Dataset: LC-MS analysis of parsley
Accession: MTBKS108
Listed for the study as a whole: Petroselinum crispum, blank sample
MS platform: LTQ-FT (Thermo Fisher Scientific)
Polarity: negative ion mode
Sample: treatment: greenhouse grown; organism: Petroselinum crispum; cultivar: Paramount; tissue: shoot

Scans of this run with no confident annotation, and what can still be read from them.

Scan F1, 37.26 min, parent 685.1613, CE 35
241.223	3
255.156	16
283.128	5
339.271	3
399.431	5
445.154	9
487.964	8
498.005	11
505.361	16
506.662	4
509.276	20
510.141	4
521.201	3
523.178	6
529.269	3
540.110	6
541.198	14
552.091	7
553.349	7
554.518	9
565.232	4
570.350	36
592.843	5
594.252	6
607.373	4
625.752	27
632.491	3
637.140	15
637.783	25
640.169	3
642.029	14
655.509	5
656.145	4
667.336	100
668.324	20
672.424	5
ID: Tentative composition C29H33O19-. This scan alone may not settle the call. Much of the strong signal is not assigned to this ion.

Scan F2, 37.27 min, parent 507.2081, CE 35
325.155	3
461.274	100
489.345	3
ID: Ion formula C22H35O13-; adduct and structure open. This scan alone may not settle the call. Much of the strong signal is not assigned to this ion.

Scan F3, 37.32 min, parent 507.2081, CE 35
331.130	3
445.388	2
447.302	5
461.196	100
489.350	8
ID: Ion formula C22H35O13-; adduct and structure open. This scan alone may not settle the call.

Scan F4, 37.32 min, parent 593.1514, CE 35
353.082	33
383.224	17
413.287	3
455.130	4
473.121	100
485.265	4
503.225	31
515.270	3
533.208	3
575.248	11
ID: Ion formula C27H29O15-; adduct and structure open. This scan alone may not settle the call. Much of the strong signal is not assigned to this ion.

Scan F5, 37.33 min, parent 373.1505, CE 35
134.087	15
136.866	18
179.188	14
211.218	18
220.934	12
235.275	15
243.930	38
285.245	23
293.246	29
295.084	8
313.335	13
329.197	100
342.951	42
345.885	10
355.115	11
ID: Tentative composition C17H25O9-. This scan alone may not settle the call. Much of the strong signal is not assigned to this ion.

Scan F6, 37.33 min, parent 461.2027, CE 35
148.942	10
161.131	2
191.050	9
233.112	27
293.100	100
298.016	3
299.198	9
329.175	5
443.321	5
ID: Ion formula C21H33O11-; adduct and structure open. This scan alone may not settle the call. Much of the strong signal is not assigned to this ion.

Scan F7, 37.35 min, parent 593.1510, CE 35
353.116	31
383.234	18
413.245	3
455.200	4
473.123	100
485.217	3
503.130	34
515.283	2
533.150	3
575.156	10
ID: Ion formula C27H29O15-; adduct and structure open. This scan alone may not settle the call. Much of the strong signal is not assigned to this ion.

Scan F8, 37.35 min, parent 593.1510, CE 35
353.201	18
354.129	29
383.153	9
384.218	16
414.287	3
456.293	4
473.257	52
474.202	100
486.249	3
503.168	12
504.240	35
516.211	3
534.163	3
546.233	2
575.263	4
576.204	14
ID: Ion formula C27H29O15-; adduct and structure open. This scan alone may not settle the call. Much of the strong signal is not assigned to this ion.

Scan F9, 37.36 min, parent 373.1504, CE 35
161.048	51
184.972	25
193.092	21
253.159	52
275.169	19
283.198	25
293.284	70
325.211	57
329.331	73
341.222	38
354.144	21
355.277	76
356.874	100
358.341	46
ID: Tentative composition C17H25O9-. This scan alone may not settle the call. Much of the strong signal is not assigned to this ion.

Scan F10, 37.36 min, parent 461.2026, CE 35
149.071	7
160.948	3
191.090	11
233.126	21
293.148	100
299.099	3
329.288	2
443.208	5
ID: Ion formula C21H33O11-; adduct and structure open. This scan alone may not settle the call.

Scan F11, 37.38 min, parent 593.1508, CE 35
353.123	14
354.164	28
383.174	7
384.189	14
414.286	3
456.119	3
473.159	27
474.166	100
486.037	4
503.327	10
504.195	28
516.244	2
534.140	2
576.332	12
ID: Ion formula C27H29O15-; adduct and structure open. This scan alone may not settle the call. Much of the strong signal is not assigned to this ion.

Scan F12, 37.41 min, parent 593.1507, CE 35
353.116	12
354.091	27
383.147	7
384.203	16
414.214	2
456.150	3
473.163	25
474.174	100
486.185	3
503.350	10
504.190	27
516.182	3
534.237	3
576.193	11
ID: Ion formula C27H29O15-; adduct and structure open. This scan alone may not settle the call. Much of the strong signal is not assigned to this ion.

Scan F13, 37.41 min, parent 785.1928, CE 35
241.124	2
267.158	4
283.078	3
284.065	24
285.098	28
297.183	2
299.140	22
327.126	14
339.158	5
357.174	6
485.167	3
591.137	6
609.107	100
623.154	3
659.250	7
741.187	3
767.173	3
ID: Tentative composition C37H37O19-. This scan alone may not settle the call.

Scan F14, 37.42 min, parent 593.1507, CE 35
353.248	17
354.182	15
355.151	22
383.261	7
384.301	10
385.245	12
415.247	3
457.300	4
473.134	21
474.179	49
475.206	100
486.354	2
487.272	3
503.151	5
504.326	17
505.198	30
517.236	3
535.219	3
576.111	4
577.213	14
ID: Ion formula C27H29O15-; adduct and structure open. This scan alone may not settle the call. Much of the strong signal is not assigned to this ion.

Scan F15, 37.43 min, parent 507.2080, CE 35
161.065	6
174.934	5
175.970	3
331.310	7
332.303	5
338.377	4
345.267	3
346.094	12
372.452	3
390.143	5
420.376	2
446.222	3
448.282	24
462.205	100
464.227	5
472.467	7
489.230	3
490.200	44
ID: Ion formula C22H35O13-; adduct and structure open. This scan alone may not settle the call. Much of the strong signal is not assigned to this ion.
